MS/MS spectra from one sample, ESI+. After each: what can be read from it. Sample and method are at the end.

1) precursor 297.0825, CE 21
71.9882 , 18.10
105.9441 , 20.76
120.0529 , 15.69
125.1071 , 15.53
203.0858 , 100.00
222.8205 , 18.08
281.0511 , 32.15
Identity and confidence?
Likely siloxane background ion. This scan alone may not settle the call. Confidence 0.93. The spectrum may be mixed. Retention time: 177 s.

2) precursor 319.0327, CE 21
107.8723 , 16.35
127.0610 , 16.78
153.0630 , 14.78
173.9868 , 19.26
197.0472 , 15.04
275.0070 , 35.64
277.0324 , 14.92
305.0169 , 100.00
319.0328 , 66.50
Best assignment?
Tentative formulas, best first: C11H12ClN2O7+ (70% of fragment height). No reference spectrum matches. Retention time: 179 s.

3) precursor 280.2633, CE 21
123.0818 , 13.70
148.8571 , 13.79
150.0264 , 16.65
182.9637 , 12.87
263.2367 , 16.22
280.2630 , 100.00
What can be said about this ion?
Ion formula probably C18H34NO+. The spectrum may be mixed. Retention time: 183 s.

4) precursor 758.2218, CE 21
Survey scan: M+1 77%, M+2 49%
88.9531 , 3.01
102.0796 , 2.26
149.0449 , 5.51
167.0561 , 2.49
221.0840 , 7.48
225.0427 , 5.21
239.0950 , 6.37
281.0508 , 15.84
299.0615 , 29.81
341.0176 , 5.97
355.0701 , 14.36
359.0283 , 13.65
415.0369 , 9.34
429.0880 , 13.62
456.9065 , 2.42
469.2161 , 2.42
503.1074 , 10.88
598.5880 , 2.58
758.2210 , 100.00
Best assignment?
No formula scored well. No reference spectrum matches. Retention time: 185 s.

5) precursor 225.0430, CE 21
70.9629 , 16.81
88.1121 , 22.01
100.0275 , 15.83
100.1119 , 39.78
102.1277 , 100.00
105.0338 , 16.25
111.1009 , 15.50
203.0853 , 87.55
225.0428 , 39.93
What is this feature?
No formula scored well. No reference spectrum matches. The spectrum may be mixed. Retention time: 187 s.

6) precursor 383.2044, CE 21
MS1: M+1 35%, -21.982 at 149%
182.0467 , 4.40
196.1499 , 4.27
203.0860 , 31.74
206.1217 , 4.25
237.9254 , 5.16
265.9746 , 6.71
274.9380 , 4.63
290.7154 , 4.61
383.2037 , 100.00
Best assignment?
Ion formula probably C18H32NaO7+. This scan alone may not settle the call. Retention time: 188 s.

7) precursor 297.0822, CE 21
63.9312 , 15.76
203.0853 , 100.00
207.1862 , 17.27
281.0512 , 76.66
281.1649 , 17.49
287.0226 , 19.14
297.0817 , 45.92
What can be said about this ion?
Likely siloxane background ion. This scan alone may not settle the call. Confidence 0.93. Retention time: 199 s.

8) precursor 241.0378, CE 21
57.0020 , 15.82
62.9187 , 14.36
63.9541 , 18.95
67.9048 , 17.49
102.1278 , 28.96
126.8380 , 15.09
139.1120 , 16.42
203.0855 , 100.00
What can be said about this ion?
No formula scored well. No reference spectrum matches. The spectrum may be mixed. Retention time: 219 s.

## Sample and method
Source: Homo sapiens; human cytomegalovirus
Acquired on: Thermo Orbitrap Exploris 240
Run details: treatment: HCMV infection with vehicle (water); strain: primary human foreskin fibroblasts (HFF); time: 72 hours post infection; material: cultured primary fibroblast cells; method: positive mode, reversed phase C18; chromatography: Reversed phase; Phenomenex Kinetex C18 (100 x 2.1mm,2.6um)
Title: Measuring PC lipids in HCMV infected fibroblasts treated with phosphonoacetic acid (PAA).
